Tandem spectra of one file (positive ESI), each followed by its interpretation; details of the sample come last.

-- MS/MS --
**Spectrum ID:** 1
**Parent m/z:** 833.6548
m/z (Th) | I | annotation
184.0729 | 100 | C5H15NO4P+
732.5518 | 99 | C43H77N2O5P+•
733.5592 | 53 | C43H78N2O5P+
185.0776 | 11 | 
Result: Ion formula probably C49H90N2O6P+. Observed at 6.0 min.

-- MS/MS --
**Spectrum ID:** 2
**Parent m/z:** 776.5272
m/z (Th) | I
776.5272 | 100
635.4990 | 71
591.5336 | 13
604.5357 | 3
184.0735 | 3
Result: Ion formula C44H75NO8P+; adduct and structure open. Observed at 6.1 min.

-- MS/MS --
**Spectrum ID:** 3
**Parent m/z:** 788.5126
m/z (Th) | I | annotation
788.5238 | 100 | C43H76NNaO8P+ precursor
603.5281 | 27 | 
647.4979 | 14 | 
745.4774 | 9 | C41H71NaO8P+ loss of C2H5N
184.0729 | 6 | 
185.0767 | 2 | 
186.0788 | 2 | 
625.5090 | 2 | 
164.0088 | 1 | C2H8NNaO4P+
665.5200 | 1 | 
Result: Ion formula probably C43H76NNaO8P+. Observed at 6.5 min.

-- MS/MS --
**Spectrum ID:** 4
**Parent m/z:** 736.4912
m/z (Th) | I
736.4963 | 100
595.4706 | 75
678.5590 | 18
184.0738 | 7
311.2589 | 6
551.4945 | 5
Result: Ion formula C41H71NO8P+; adduct and structure open. Observed at 5.4 min.

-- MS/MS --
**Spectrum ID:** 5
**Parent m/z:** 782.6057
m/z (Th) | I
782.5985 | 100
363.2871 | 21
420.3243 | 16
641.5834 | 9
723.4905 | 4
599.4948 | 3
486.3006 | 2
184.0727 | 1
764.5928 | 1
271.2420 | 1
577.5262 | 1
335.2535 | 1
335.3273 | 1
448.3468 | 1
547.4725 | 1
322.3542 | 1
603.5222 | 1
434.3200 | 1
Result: Formula: undetermined. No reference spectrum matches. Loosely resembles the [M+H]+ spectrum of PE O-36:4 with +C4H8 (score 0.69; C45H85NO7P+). Observed at 8.1 min.

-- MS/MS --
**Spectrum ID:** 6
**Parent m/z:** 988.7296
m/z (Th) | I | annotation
988.7234 | 100 | C54H102NO14+ precursor
970.7167 | 91 | C54H100NO13+ loss of H2O
646.6089 | 71 | C42H80NO3+
628.6025 | 25 | C42H78NO2+
664.6251 | 11 | C42H82NO4+
616.5986 | 7 | C41H78NO2+
264.2687 | 6 | C18H34N+
808.6639 | 4 | 
Result: Tentatively the lipid Hex2Cer 42:2;O3 (C54H101NO14, [M+H]+). Observed at 7.5 min.

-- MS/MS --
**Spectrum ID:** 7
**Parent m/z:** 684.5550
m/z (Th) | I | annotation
684.5524 | 100 | C43H74NO5+ precursor
667.5317 | 24 | C43H71O5+ loss of NH3
311.2558 | 19 | C19H35O3+
649.5264 | 17 | 
413.3066 | 13 | C27H41O3+
339.2823 | 9 | 
337.2713 | 7 | C21H37O3+
363.2904 | 5 | C23H39O3+
365.3101 | 3 | C26H39N+•
361.2767 | 3 | C26H35N+•
387.2825 | 3 | 
359.2599 | 2 | C23H35O3+
321.2506 | 2 | 
439.3466 | 2 | 
531.3893 | 2 | 
411.3002 | 2 | 
227.1918 | 2 | 
241.1928 | 2 | 
213.1583 | 2 | 
219.2095 | 2 | C16H27+
135.1157 | 2 | C10H15+
385.2686 | 2 | 
Result: Likely formula C43H70O5 ([M+NH4]+, ion C43H74NO5+). This scan alone may not settle the call. Observed at 7.4 min.

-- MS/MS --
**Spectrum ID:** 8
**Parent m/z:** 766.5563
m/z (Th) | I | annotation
313.2738 | 100 | C19H37O3+
339.2890 | 97 | C21H39O3+
749.5266 | 60 | 
625.5067 | 38 | C37H69O7+
184.0720 | 30 | C5H15NO4P+
577.5154 | 20 | 
624.4948 | 14 | C33H71NO7P+
731.5311 | 14 | 
708.5511 | 10 | C38H79NO8P+ loss of C2H2O2
730.5291 | 10 | 
752.5047 | 9 | 
623.5066 | 9 | 
752.5410 | 8 | C39H79NO10P+ loss of CH2
341.3029 | 6 | C21H41O3+
753.5144 | 6 | 
571.4628 | 6 | 
730.5569 | 5 | 
311.2526 | 5 | 
619.4573 | 5 | C37H63O7+
764.1286 | 5 | 
743.4536 | 4 | 
625.4730 | 4 | 
Result: Ion formula probably C40H81NO10P+. Class: Glycerophospholipids. This scan alone may not settle the call. Observed at 5.7 min.

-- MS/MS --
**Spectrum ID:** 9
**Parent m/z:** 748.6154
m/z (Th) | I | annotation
607.5579 | 100 | 
184.0737 | 27 | C5H15NO4P+
606.5547 | 15 | C35H77NO4P+
605.5539 | 9 | C39H73O4+
Result: Probably PC O-34:0, C42H86NO7P, as [M+H]+. This scan alone may not settle the call. Observed at 7.5 min.

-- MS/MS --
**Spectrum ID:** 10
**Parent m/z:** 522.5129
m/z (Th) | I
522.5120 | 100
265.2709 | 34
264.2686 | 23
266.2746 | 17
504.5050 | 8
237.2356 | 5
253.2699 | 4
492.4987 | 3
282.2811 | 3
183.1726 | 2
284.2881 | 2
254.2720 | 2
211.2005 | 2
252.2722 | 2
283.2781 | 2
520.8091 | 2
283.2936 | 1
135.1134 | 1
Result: Ion formula probably C34H66NO2+. The selected precursor is its M+2 isotope peak. Observed at 6.8 min.

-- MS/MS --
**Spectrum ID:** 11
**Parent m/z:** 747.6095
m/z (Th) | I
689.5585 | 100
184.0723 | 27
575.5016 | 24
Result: Tentative formulas, best first: C41H83N2O9+, score 0.17. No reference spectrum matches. Observed at 5.5 min.

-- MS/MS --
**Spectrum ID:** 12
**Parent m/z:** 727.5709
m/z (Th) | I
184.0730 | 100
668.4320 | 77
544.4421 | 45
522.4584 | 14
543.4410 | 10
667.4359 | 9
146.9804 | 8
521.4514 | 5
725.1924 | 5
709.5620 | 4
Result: Ion formula probably C41H80N2O6P+. This scan alone may not settle the call. Observed at 5.4 min.

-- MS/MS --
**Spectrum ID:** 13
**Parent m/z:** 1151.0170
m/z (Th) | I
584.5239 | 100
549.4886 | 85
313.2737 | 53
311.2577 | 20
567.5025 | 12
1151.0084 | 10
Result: Ion formula C70H136NO10+; adduct and structure open. Another ion of the same compound would help confirm this. Some main peaks are unassigned, so the spectrum may be mixed. Observed at 7.5 min.

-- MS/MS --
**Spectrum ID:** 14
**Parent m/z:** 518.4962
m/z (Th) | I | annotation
518.4916 | 100 | C34H64NO2+ precursor
262.2519 | 66 | C18H32N+
500.4770 | 14 | 
236.2389 | 7 | C16H30N+
280.2588 | 6 | 
264.2664 | 6 | 
250.2625 | 5 | 
256.2614 | 3 | 
250.2502 | 2 | 
Result: Likely formula C34H65NO3 ([M+H-H2O]+, ion C34H64NO2+). This scan alone may not settle the call. Observed at 6.4 min.

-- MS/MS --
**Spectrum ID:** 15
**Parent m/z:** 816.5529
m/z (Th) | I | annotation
816.5541 | 100 | C47H79NO8P+ precursor
675.5337 | 81 | C45H71O4+
631.5605 | 23 | 
Result: Ion formula probably C47H79NO8P+. Class: Glycerophospholipids. Observed at 6.6 min.

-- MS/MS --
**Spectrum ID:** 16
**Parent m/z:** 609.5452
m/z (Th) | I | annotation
591.5304 | 100 | C38H71O4+ loss of H2O
609.5449 | 61 | C38H73O5+ precursor
327.2900 | 42 | C20H39O3+
591.5813 | 40 | 
339.2910 | 30 | C21H39O3+
313.2792 | 6 | 
279.2813 | 5 | 
265.2591 | 4 | 
573.5865 | 3 | 
Result: Ion formula probably C38H73O5+. This scan alone may not settle the call. Observed at 8.2 min.

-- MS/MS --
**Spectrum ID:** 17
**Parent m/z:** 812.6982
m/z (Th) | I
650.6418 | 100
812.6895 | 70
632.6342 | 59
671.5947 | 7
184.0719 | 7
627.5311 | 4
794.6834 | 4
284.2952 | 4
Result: Precursor loses C6H12O6 to 632.6342. Formula: undetermined. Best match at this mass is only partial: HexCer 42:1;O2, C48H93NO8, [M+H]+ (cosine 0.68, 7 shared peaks). Observed at 8.1 min.

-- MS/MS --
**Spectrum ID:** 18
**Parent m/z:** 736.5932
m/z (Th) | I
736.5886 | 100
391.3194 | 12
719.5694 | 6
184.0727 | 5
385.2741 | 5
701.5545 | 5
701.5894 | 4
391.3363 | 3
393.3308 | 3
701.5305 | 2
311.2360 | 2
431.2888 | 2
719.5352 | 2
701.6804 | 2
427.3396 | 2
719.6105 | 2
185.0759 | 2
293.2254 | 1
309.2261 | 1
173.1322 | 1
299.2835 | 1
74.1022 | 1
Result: Precursor loses NH3 to 719.5694, H2O + NH3 to 701.5545. Low-mass fragments fit 173.1322 C13H17+. Formula: undetermined. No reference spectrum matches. Observed at 7.9 min.

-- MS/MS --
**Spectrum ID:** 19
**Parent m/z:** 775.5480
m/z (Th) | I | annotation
339.2886 | 100 | C21H39O3+
775.5588 | 56 | 
590.5234 | 13 | C38H70O4+•
757.5469 | 5 | 
184.0721 | 4 | 
603.5350 | 4 | 
Result: Ion formula probably C42H80O10P+. Observed at 5.8 min.

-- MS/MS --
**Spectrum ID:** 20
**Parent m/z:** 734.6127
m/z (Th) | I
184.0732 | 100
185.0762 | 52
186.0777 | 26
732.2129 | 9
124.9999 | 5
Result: Tentative formulas, best first: C40H85N3O6P+, score 0.13. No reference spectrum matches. Observed at 6.0 min.

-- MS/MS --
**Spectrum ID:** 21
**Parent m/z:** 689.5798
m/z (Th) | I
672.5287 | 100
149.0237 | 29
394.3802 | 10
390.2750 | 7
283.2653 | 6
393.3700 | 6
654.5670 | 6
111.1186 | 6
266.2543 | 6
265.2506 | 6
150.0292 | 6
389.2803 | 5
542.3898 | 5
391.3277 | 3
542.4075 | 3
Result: Ion formula probably C42H77N2O5+. Another ion of the same compound would help confirm this. Observed at 7.8 min.

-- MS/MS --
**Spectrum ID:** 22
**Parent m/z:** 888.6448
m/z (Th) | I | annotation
888.6476 | 100 | C52H91NO8P+ precursor
788.6160 | 15 | 
184.0733 | 10 | C5H15NO4P+
828.5489 | 1 | 
Result: Tentatively the lipid PC 44:7 (C52H90NO8P, [M+H]+). Observed at 7.2 min.

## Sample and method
Species: Homo sapiens
Treatment: oleic acid 200 uM
Time: 24 h
Strain: HuH-7 Lok
Medium: delipidated serum DMEM
Material: cultured hepatoma cells
Method: positive mode QTOF lipidomics
Genotype: GCKR wild-type overexpression
Study: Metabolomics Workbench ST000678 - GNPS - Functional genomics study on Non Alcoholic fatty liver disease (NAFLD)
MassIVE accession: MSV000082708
